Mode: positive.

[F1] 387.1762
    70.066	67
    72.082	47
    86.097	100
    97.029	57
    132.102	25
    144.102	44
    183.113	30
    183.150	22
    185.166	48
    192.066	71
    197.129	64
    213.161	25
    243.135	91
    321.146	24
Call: Best ion formula, uncertain: C17H27N2O8+. This ion alone may not settle the call. Retention time: 409 s.
Fragment ions: 70.066 C4H8N+; 72.082 C4H10N+; 86.097 C5H12N+; 97.029 C5H5O2+; 132.102 C6H14NO2+; 144.102 C7H14NO2+; 183.113 C9H15N2O2+; 183.150 C10H19N2O+; 185.166 C10H21N2O+; 192.066 C10H10NO3+; 197.129 C10H17N2O2+; 213.161 C11H21N2O2+; 243.135 C11H19N2O4+; 321.146 C16H21N2O5+

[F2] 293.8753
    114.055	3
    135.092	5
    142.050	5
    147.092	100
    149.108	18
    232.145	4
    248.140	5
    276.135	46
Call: No confident formula. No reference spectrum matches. Retention time: 409 s.

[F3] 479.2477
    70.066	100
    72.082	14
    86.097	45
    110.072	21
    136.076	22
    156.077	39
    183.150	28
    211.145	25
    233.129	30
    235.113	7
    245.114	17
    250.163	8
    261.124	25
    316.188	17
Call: Small ions: 156.077 C6H10N3O2+, 136.076 C8H10NO+, 110.072 C5H8N3+, 86.097 C5H12N+, 72.082 C4H10N+, 70.066 C4H8N+. Possible markers: 136.076 (tyrosine immonium), 110.072 (histidine immonium), 86.097 (leucine or isoleucine immonium). No confident formula. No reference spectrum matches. Retention time: 409 s.

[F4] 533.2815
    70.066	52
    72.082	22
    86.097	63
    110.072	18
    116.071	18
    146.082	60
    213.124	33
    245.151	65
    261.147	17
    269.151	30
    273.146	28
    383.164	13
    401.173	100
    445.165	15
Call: Small ions: 146.082 C6H12NO3+, 116.071 C5H10NO2+, 110.072 C5H8N3+, 86.097 C5H12N+, 72.082 C4H10N+, 70.066 C4H8N+. Possible markers: 110.072 (histidine immonium), 86.097 (leucine or isoleucine immonium), 70.066 (proline immonium). Formula candidates: C23H41N4O10+ 0.19. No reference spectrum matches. Retention time: 409 s.

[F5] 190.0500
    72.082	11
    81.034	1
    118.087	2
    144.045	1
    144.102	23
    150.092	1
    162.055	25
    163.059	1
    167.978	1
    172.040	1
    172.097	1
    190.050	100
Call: C10H8NO3+; most likely C10H7NO3 as [M+H]+. No structure assigned. Retention time: 409 s.

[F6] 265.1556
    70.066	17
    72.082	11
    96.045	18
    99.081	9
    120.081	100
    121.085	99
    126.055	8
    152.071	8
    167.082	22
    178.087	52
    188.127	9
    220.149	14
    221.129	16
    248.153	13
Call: C14H21N2O3+; most likely C14H20N2O3 as [M+H]+. No structure assigned. Retention time: 409 s.
Fragment ions: 70.066 C4H8N+; 72.082 C4H10N+; 96.045 C5H6NO+; 99.081 C6H11O+; 120.081 C8H10N+; 126.055 C6H8NO2+; 152.071 C8H10NO2+; 167.082 C8H11N2O2+; 178.087 C10H12NO2+; 221.129 C12H17N2O2+; 248.153 C14H20N2O2+•

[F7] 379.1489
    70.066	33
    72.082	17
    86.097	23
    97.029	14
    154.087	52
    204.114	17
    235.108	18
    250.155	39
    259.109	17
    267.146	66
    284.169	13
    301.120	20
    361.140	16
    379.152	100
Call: Likely metal adduct ion. Retention time: 409 s.

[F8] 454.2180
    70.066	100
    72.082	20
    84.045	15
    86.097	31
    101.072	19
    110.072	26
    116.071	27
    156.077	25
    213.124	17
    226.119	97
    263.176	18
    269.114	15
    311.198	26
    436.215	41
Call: Best ion formula, uncertain: C21H32N3O8+. This ion alone may not settle the call. Retention time: 409 s.
Fragment ions: 70.066 C4H8N+; 72.082 C4H10N+; 84.045 C4H6NO+; 86.097 C5H12N+; 101.072 C4H9N2O+; 110.072 C5H8N3+; 116.071 C5H10NO2+; 156.077 C6H10N3O2+; 213.124 C10H17N2O3+; 226.119 C10H16N3O3+; 263.176 C15H23N2O2+; 269.114 C12H17N2O5+; 311.198 C16H27N2O4+

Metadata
Source given for the study: cereal vinegar sediment (food)
Mass spectrometer: Q Exactive HF-X
Study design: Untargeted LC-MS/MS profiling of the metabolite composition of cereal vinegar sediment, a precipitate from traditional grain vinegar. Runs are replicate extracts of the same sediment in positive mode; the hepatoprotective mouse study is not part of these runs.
Material: cereal vinegar sediment
Extract: 80% methanol
Method: positive mode, HSS T3, Q Exactive HF-X
Title: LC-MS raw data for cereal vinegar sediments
